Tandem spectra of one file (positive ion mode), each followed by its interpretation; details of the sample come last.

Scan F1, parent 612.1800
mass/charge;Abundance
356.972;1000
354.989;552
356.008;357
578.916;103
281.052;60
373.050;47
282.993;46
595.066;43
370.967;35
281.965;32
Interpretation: Likely siloxane background ion. A better scan would help confirm this. Confidence 0.91. tR 20.4 min.

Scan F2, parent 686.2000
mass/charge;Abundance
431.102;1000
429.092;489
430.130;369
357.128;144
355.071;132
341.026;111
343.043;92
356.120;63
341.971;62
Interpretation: Likely siloxane background ion. A better scan would help confirm this. Confidence 0.93. tR 21.6 min.

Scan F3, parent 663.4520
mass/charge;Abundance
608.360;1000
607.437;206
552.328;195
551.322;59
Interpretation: Composition C42H64O4P+; not identified further. A better scan would help confirm this. Some main peaks are unassigned, so the spectrum may be mixed. tR 21.0 min.

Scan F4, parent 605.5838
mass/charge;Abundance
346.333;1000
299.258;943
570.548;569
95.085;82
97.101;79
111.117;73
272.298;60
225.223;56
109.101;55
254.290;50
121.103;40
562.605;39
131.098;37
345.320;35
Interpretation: Precursor loses H2O + NH3 to 570.548. By mass alone: 111.117 C8H15+, 109.101 C8H13+, 97.101 C7H13+, 95.085 C7H11+. tR 22.6 min.

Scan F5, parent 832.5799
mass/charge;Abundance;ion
649.517;1000;
146.982;456;C2H5NaO4P+
627.535;168;C41H71O4+
773.509;152;C43H75NaO8P+ loss of C3H9N
341.305;86;C21H41O3+
489.238;44;C25H39NaO6P+
832.583;33;C46H84NNaO8P+ (precursor)
Interpretation: Tentatively the lipid PC 38:4 (C46H84NO8P, [M+Na]+). Confidence 0.50. tR 20.7 min.

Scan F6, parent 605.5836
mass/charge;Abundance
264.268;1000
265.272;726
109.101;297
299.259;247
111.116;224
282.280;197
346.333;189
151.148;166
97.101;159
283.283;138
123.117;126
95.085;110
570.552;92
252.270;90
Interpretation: By mass alone: 151.148 C11H19+, 123.117 C9H15+, 111.116 C8H15+, 109.101 C8H13+, 97.101 C7H13+, 95.085 C7H11+. tR 22.7 min.

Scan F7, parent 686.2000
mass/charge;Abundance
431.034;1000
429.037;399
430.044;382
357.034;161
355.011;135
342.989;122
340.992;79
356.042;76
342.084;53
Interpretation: Likely siloxane background ion. A better scan would help confirm this. Confidence 0.93. tR 21.5 min.

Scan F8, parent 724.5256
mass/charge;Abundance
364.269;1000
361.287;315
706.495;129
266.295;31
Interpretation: Best ion formula, uncertain: C41H75NO7P+. A better scan would help confirm this. tR 20.2 min.

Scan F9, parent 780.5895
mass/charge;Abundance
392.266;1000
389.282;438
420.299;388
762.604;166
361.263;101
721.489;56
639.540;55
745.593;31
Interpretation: Best ion formula, uncertain: C45H83NO7P+. A better scan would help confirm this. tR 22.8 min.

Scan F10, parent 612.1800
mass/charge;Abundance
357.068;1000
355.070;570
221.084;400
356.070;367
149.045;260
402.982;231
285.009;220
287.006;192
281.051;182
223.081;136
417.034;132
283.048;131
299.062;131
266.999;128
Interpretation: By mass alone: 149.045 C5H9O5+. tR 20.4 min.

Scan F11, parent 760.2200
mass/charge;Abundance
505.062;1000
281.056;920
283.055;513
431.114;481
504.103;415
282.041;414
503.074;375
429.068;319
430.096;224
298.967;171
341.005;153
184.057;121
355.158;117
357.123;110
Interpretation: Likely siloxane background ion. A better scan would help confirm this. Confidence 0.93. tR 22.6 min.

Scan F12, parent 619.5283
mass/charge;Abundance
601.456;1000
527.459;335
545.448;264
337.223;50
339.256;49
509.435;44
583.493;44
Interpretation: Best ion formula, uncertain: C39H71O5+. A better scan would help confirm this. Some main peaks are unassigned, so the spectrum may be mixed. tR 22.4 min.

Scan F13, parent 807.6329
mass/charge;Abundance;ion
624.569;1000;
748.562;411;C42H80NNaO6P+ loss of C3H9N
146.982;103;C2H5NaO4P+
807.636;41;C45H89N2NaO6P+ (precursor)
Interpretation: Tentatively the lipid SM 40:2;O2 (C45H89N2O6P, [M+Na]+). Confidence 0.51. tR 22.3 min.

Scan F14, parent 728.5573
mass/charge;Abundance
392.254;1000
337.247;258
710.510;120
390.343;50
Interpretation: Composition C41H79NO7P+; not identified further. A better scan would help confirm this. tR 22.0 min.

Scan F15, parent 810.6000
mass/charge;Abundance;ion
627.532;1000;
146.982;822;C2H5NaO4P+
751.525;660;C41H77NaO8P+ loss of C3H9N
605.551;433;C39H73O4+
810.598;420;C44H86NNaO8P+ (precursor)
184.073;107;
467.253;37;
626.575;33;
Interpretation: Best ion formula, uncertain: C44H86NNaO8P+. A better scan would help confirm this. Confidence 0.89. tR 22.1 min.

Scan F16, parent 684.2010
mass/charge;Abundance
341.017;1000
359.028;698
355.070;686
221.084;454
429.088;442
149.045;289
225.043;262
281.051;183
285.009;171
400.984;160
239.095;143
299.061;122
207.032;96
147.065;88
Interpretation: By mass alone: 149.045 C5H9O5+, 147.065 C6H11O4+. tR 21.6 min.

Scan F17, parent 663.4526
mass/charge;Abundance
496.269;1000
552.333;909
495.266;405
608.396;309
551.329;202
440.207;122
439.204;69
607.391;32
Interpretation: Likely Tris(2,4-di-tert-butylphenyl)phosphate, CC(C)(C)c1ccc(OP(=O)(Oc2ccc(C(C)(C)C)cc2C(C)(C)C)Oc2ccc(C(C)(C)C)cc2C(C)(C)C)c(C(C)(C)C)c1 (C42H63O4P, [M+H]+). tR 21.1 min.

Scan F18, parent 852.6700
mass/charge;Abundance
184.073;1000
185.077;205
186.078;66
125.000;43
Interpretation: Tentatively the lipid PC O-42:5 (C50H92NO7P, [M+H]+). The selected precursor is its M+2 isotope peak. Confidence 0.52. tR 22.8 min.

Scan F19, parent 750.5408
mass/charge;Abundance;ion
390.181;1000;C18H31O7P+•
361.188;247;
732.405;125;
364.159;83;
609.518;41;
387.213;38;
Interpretation: Best ion formula, uncertain: C43H77NO7P+. A better scan would help confirm this. Confidence 0.67. tR 20.3 min.

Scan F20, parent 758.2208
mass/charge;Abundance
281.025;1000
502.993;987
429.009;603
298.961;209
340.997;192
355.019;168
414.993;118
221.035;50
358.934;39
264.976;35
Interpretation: Likely siloxane background ion. A better scan would help confirm this. Confidence 0.93. tR 22.5 min.

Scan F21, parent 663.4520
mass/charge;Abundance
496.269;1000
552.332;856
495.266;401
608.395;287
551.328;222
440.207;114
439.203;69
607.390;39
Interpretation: Likely Tris(2,4-di-tert-butylphenyl)phosphate, CC(C)(C)c1ccc(OP(=O)(Oc2ccc(C(C)(C)C)cc2C(C)(C)C)Oc2ccc(C(C)(C)C)cc2C(C)(C)C)c(C(C)(C)C)c1 (C42H63O4P, [M+H]+). tR 21.0 min.

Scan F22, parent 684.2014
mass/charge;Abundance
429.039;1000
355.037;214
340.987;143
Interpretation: Likely siloxane background ion. A better scan would help confirm this. Confidence 0.93. tR 21.5 min.

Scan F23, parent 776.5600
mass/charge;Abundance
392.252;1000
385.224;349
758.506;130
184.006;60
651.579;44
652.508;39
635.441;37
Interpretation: Composition C45H79NO7P+; not identified further. A better scan would help confirm this. tR 21.4 min.

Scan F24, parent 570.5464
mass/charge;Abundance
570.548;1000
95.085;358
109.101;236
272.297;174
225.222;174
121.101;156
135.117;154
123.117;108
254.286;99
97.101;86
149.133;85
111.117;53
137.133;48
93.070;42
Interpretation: By mass alone: 149.133 C11H17+, 137.133 C10H17+, 135.117 C10H15+, 123.117 C9H15+, 121.101 C9H13+, 111.117 C8H15+, 109.101 C8H13+, 97.101 C7H13+, 95.085 C7H11+, 93.070 C7H9+. tR 22.6 min.

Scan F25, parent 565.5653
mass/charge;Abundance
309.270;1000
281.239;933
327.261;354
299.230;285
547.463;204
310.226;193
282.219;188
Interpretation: Composition C36H73N2O2+; not identified further. A better scan would help confirm this. Some main peaks are unassigned, so the spectrum may be mixed. tR 22.8 min.

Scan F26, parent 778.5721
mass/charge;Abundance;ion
392.257;1000;
387.261;421;
418.271;236;C21H41NO5P+
760.517;144;
637.495;92;C38H70O5P+
361.240;52;
Interpretation: Composition C45H81NO7P+; not identified further. Class: Glycerophospholipids. A better scan would help confirm this. Confidence 0.94. tR 21.8 min.

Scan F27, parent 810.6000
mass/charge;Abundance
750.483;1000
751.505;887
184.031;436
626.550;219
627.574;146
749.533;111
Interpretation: Best ion formula, uncertain: C46H85NO8P+. Some main peaks are unassigned, so the spectrum may be mixed. tR 20.8 min.

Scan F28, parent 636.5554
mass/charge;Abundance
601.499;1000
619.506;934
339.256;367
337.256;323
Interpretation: Best ion formula, uncertain: C39H74NO5+. A better scan would help confirm this. Some main peaks are unassigned, so the spectrum may be mixed. tR 22.4 min.

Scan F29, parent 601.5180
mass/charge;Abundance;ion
601.519;1000;C39H69O4+ (precursor)
95.085;264;C7H11+
545.493;177;C36H65O3+ loss of C3H4O
109.101;175;C8H13+
263.237;156;C18H31O+
121.101;141;C9H13+
135.117;125;C10H15+
527.483;116;C36H63O2+ loss of C3H6O2
123.117;113;C9H15+
149.132;86;C11H17+
97.101;80;C7H13+
265.252;67;C18H33O+
137.132;67;C10H17+
107.085;62;C8H11+
Interpretation: Best ion formula, uncertain: C39H69O4+. Confidence 0.85. tR 22.4 min.

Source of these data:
Species: Homo sapiens
Instrument: LTQ Velos ETD
Clinical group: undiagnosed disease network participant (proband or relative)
Material: blood plasma
Method: LC-MS/MS lipidomics, positive mode
Title: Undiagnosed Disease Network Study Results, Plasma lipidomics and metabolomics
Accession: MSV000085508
